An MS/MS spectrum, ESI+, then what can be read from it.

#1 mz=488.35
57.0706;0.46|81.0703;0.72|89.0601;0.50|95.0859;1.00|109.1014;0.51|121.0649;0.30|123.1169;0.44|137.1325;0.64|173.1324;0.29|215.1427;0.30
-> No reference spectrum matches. No confident formula. Small ions: 173.1324 C13H17+, 137.1325 C10H17+, 123.1169 C9H15+, 121.0649 C8H9O+, 109.1014 C8H13+, 95.0859 C7H11+, 89.0601 C4H9O2+, 81.0703 C6H9+. Possible markers: 89.0601 (polyethylene glycol unit). Observed at 360 s.

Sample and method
Sample origin: Euphorbiaceae
Instrument: Q-Exactive Plus
Preparation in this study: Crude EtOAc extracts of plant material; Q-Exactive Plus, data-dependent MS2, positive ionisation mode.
Setting: New Caledonia
Material: plant crude extract
Extract: ethyl acetate
Method: Q-Exactive Plus, ddMS2, positive mode
Data set: New Caledonian Euphorbiaceae part1
MassIVE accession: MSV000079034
